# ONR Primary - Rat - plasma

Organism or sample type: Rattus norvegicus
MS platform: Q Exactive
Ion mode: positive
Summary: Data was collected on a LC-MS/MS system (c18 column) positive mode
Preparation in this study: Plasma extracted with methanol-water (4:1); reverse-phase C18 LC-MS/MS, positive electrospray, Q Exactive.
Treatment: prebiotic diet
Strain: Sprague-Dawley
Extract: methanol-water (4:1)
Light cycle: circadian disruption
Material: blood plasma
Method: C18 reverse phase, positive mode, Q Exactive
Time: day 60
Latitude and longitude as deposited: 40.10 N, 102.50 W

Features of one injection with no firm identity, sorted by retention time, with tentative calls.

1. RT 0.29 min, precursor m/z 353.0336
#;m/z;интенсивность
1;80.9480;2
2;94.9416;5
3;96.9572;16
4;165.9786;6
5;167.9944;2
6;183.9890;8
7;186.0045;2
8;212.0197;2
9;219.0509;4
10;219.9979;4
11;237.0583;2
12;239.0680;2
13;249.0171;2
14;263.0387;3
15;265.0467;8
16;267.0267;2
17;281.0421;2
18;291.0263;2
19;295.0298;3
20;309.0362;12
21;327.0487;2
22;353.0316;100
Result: Reads as metal adduct ion. Estimated probability 0.55.

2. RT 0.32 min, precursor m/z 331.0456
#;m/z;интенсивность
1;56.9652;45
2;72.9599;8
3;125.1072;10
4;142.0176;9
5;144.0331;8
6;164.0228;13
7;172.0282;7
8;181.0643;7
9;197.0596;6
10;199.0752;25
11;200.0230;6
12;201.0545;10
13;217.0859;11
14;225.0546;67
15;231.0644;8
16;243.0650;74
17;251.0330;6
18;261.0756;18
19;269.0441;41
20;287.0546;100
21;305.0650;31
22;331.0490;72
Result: Tentative formulas, best first: C16H11O8+ (score 0.18, explains 55%). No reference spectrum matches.

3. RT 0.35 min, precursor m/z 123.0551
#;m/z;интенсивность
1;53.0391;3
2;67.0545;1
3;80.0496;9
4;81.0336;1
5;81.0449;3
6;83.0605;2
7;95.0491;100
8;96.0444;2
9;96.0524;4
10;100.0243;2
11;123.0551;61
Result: Composition C6H7N2O+; not identified further.

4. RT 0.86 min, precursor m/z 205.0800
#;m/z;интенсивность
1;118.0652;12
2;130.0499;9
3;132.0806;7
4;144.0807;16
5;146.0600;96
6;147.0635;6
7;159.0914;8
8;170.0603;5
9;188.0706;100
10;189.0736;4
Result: No confident formula. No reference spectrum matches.

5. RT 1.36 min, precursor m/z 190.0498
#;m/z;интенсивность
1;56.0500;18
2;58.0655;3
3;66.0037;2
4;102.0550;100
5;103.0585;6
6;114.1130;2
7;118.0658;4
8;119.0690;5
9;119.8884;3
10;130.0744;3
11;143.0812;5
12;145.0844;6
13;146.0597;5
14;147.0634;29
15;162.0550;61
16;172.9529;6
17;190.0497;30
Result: Best ion formula, uncertain: C10H8NO3+.

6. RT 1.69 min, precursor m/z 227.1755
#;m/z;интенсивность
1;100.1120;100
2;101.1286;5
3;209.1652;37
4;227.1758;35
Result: Best ion formula, uncertain: C12H23N2O2+. Estimated probability 0.86.
Peak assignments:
  100.1120: C6H14N+
  209.1652: C12H21N2O+ loss of H2O
  227.1758: precursor

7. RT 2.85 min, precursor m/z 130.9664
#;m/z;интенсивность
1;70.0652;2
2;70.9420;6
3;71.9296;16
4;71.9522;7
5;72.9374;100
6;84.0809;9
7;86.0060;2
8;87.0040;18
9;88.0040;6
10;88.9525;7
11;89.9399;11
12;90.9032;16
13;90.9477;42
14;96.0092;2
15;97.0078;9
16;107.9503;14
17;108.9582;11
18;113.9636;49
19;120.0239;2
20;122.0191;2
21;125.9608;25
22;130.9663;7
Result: Reads as inorganic or metal-containing ion. Estimated probability 0.80.

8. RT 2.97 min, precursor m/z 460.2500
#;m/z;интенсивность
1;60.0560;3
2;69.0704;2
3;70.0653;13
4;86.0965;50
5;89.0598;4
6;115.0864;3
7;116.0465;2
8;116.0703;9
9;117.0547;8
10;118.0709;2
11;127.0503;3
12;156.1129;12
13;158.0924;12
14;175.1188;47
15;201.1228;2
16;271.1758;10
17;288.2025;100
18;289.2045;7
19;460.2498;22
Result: Ion C18H34N7O7+, likely [M+H]+ of C18H33N7O7; structure open. Likely class: Polypeptides. Estimated probability 0.74.
Peak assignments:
  70.0653: C4H8N+
  86.0965: C5H12N+
  89.0598: C4H9O2+
  116.0703: C5H10NO2+
  117.0547: C5H9O3+
  156.1129: C7H14N3O+
  158.0924: C6H12N3O2+
  175.1188: C6H15N4O2+
  271.1758: C12H23N4O3+
  288.2025: C12H26N5O3+
  460.2498: precursor

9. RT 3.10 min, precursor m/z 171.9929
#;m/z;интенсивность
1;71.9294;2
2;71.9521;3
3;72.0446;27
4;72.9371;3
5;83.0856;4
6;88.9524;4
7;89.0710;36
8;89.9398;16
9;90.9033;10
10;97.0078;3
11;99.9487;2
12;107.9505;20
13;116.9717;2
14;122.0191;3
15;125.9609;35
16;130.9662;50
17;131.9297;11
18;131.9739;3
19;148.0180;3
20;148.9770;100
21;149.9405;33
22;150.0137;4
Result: Reads as inorganic or metal-containing ion. Estimated probability 0.80.

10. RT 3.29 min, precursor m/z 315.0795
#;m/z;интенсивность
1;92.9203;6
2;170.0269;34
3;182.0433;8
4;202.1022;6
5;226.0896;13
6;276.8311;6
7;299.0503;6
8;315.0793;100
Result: Composition C10H16N2NaO8+; not identified further. Another ion of the same compound would help confirm this.

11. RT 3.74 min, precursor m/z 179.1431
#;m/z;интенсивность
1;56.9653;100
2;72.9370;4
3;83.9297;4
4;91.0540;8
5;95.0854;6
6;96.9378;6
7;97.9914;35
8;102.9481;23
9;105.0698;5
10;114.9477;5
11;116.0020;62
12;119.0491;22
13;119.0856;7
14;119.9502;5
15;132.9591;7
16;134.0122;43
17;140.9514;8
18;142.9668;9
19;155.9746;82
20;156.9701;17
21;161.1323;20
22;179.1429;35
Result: Best ion formula, uncertain: C12H19O+. This spectrum alone may not be enough to confirm it. Much of the strong signal is not assigned to this ion.

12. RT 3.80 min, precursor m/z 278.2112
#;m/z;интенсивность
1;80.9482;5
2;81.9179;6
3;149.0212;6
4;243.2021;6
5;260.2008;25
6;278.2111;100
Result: Ion C17H28NO2+, likely [M+H]+ of C17H27NO2; structure open. Estimated probability 0.71.
Peak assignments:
  260.2008: C17H26NO+ loss of H2O
  278.2111: precursor
Ranked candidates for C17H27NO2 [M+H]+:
  0.07 CC1CC(O)C23CC4CN(C)CCC4C2C(=O)CC3C1
  0.03 CC1CC2CC(=O)C3CCCN4CCCCC23C4(O)C1
  0.90 something else

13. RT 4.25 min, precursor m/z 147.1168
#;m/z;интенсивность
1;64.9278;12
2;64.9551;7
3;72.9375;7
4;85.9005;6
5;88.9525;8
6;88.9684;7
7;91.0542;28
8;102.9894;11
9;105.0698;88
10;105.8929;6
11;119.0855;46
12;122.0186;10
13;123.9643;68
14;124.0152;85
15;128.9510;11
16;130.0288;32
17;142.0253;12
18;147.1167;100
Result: Best ion formula, uncertain: C11H15+.

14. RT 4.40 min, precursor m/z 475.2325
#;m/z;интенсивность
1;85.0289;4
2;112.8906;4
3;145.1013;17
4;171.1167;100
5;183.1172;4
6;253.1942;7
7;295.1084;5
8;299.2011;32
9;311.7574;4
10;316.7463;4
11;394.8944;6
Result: Ion C26H35O8+, likely [M+H]+ of C26H34O8; structure open. Estimated probability 0.86.
Peak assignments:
  145.1013: C11H13+
  171.1167: C13H15+
  253.1942: C19H25+
  299.2011: C20H27O2+

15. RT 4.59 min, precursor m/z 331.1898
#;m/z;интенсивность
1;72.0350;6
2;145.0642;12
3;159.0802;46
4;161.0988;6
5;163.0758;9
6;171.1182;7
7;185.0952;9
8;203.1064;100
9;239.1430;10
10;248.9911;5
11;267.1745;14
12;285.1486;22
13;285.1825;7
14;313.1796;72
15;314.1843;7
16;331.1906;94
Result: [M+H]+ of C20H26O4; probably 15-Hydroxy-7-oxodehydroabietic acid, CC(C)(O)c1ccc2c(c1)C(=O)CC1C(C)(C(=O)O)CCCC21C or a near isomer. Likely class: Prenol lipids. Estimated probability 0.74.
Peak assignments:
  145.0642: C10H9O+
  159.0802: C11H11O+
  163.0758: C10H11O2+
  185.0952: C13H13O+
  203.1064: C13H15O2+
  239.1430: C17H19O+ loss of C3H8O3
  267.1745: C19H23O+ loss of CH2O2 + H2O
  285.1486: C18H21O3+ loss of C2H6O
  313.1796: C20H25O3+ loss of H2O
  331.1906: precursor
Ranked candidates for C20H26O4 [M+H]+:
  0.46 15-Hydroxy-7-oxodehydroabietic acid, CC(C)(O)c1ccc2c(c1)C(=O)CC1C(C)(C(=O)O)CCCC21C
  0.03 CC(CO)c1ccc2c(c1)C(=O)CC1C(C)(C(=O)O)CCCC21C (in silico)
  0.51 something else

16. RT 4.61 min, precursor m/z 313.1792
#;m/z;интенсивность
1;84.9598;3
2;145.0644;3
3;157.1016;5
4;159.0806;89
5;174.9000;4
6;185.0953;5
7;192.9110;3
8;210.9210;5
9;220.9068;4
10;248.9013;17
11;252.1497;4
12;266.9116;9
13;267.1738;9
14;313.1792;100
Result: Best ion formula, uncertain: C20H25O3+. Estimated probability 0.72.
Peak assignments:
  157.1016: C12H13+
  159.0806: C11H11O+
  185.0953: C13H13O+
  267.1738: C19H23O+ loss of CH2O2
  313.1792: precursor

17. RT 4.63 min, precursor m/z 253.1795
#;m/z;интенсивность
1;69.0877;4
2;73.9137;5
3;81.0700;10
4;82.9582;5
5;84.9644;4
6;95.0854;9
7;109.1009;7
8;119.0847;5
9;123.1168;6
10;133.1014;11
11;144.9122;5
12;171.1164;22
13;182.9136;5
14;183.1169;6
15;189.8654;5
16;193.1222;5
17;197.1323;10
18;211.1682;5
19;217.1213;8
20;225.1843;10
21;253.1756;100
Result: Neutral losses: CO to 225.1843, C2H2O to 211.1682. Tentative formulas, best first: C15H25O3+ (score 0.53, explains 57%). If C15H25O3+: fragment formulas: 225.1843 C14H25O2+, 211.1682 C13H23O2+, 193.1222 C12H17O2+, 183.1169 C14H15+, 171.1164 C13H15+, 133.1014 C10H13+, 123.1168 C9H15+, 119.0847 C9H11+, 109.1009 C8H13+, 95.0854 C7H11+, 81.0700 C6H9+. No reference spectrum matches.

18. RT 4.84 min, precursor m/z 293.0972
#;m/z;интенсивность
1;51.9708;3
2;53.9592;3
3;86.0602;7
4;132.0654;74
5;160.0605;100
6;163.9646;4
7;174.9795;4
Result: [M+H]+ of C10H16N2O8; best candidate, uncertain: EDTA, O=C(O)CN(CCN(CC(=O)O)CC(=O)O)CC(=O)O. Likely class: Carboxylic acids and derivatives. Estimated probability 0.64.
Peak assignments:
  86.0602: C4H8NO+
  132.0654: C5H10NO3+
  160.0605: C6H10NO4+
Ranked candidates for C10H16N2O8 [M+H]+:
  0.64 EDTA, O=C(O)CN(CCN(CC(=O)O)CC(=O)O)CC(=O)O
  0.36 something else

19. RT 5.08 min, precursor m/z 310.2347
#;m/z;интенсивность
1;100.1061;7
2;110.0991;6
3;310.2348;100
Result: Composition C16H33NNaO3+; not identified further. Another ion of the same compound would help confirm this.

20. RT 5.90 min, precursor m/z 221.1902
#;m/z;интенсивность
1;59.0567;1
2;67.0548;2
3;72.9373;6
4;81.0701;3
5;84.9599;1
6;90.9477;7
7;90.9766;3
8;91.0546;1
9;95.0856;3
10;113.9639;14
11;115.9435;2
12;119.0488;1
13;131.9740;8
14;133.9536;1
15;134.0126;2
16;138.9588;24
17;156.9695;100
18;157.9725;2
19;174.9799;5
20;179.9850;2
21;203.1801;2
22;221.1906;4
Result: Reads as inorganic or metal-containing ion. Estimated probability 0.80.

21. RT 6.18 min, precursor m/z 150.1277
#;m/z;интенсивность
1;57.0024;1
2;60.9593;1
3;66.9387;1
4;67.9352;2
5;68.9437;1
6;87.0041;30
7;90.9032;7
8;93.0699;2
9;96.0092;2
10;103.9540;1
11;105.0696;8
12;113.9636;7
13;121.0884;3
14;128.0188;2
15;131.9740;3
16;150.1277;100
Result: Composition C10H16N+; not identified further.

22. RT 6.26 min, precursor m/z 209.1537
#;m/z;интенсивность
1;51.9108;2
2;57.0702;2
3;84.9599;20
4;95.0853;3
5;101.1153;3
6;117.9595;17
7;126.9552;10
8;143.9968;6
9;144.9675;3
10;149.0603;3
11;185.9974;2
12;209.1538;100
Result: Reads as inorganic or metal-containing ion. This scan alone may not settle the call. Estimated probability 0.78.
